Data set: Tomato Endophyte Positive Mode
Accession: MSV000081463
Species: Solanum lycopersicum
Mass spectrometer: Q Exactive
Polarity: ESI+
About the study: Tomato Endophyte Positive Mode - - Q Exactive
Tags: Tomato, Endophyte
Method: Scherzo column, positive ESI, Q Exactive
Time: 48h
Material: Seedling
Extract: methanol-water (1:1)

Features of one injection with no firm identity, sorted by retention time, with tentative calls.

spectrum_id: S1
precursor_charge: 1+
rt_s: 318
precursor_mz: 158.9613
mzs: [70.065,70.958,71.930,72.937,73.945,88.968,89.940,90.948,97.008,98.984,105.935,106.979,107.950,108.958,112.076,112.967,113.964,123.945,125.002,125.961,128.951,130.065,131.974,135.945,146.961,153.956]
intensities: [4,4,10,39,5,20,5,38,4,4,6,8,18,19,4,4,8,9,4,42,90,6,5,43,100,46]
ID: Likely inorganic or metal-containing ion.

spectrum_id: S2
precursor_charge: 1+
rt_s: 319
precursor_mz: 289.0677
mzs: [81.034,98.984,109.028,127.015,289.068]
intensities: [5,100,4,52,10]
annotation: ["C5H5O+","H4O4P+","C6H5O2+","C2H8O4P+","C8H18O9P+ precursor"]
ID: C8H18O9P+; most likely C8H17O9P as [M+H]+. No structure assigned.
Structure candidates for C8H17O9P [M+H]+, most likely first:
- ethyl (2,3,4,5,6-pentahydroxycyclohexyl) hydrogen phosphate, CCOP(=O)(O)OC1C(O)C(O)C(O)C(O)C1O, p=0.46
- none of these, p=0.54

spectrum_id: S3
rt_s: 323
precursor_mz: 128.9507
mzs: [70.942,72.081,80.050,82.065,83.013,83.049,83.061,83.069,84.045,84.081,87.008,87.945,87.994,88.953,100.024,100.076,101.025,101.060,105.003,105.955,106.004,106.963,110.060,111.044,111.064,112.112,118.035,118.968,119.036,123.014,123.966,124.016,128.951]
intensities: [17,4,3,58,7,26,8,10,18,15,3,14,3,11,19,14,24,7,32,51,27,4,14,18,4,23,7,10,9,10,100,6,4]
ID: Not annotated.

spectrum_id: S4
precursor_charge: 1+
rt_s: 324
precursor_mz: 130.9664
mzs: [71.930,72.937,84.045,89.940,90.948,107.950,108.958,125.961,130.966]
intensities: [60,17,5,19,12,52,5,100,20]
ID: Likely inorganic or metal-containing ion.

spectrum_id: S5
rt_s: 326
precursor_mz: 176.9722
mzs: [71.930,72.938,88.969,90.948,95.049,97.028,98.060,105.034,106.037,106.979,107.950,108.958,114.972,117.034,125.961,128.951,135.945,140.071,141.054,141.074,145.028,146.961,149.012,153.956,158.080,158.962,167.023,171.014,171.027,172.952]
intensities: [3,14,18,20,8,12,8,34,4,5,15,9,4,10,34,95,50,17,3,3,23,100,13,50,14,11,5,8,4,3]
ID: Likely inorganic or metal-containing ion.

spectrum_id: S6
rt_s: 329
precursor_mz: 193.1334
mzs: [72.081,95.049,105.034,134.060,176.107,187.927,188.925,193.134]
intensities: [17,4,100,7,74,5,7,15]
annotation: ["C4H10N+","C6H7O+","C7H5O+","C8H8NO+","C11H14NO+",null,null,"C11H17N2O+ precursor"]
ID: [M+H]+ of C11H16N2O; best candidate, uncertain: Aminobutyl benzamide, NCCCCNC(=O)c1ccccc1. Class: Benzene and substituted derivatives.
Structure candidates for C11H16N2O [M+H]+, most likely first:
- Aminobutyl benzamide, NCCCCNC(=O)c1ccccc1, p=0.68
- none of these, p=0.32

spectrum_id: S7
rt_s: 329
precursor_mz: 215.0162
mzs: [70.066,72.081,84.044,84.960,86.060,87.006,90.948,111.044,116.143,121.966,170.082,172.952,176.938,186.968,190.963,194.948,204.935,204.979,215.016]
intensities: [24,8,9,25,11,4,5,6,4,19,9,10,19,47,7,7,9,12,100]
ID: Likely inorganic or metal-containing ion.

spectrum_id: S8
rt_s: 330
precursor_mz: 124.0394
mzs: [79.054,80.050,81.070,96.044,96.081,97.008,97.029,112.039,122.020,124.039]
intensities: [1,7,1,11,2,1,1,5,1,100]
annotation: [null,"C5H6N+",null,"C5H6NO+",null,null,"C5H5O2+",null,null,"C6H6NO2+ precursor"]
ID: C6H6NO2+; most likely C6H5NO2 as [M+H]+. No structure assigned.

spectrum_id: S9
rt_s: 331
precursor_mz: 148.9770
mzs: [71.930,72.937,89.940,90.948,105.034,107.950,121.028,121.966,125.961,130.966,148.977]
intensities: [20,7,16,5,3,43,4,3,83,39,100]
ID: Probably not a sample metabolite as such: iron adduct ion, FeC2H7NO3+.

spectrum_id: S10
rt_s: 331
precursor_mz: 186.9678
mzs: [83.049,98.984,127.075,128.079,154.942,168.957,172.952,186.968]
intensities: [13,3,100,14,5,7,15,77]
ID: Likely inorganic or metal-containing ion. This scan alone may not settle the call.

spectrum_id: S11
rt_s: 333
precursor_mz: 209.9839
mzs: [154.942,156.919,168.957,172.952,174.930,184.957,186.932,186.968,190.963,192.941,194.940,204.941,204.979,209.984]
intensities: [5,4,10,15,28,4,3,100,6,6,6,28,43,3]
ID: Likely inorganic or metal-containing ion.

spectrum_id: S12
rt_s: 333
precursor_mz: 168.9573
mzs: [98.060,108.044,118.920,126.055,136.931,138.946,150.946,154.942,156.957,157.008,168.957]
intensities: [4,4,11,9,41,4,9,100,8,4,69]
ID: Likely metal adduct ion.

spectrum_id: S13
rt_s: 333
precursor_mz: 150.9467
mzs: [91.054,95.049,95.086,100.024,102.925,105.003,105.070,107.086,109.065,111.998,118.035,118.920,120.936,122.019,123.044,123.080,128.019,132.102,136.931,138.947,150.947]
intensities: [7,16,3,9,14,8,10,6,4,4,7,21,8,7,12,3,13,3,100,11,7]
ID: Neutral losses: CH4O to 118.920.

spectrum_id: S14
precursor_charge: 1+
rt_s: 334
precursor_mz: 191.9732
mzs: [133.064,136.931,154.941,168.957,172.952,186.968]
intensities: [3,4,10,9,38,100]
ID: Likely inorganic or metal-containing ion.

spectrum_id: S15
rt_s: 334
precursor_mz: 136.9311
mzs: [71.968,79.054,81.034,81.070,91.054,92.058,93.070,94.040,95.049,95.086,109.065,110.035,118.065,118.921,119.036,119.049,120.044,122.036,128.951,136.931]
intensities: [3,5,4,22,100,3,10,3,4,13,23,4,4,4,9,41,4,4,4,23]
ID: Unknown.

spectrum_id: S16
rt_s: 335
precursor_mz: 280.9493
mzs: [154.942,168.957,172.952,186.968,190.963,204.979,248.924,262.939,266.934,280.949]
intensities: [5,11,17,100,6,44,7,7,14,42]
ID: Likely inorganic or metal-containing ion.
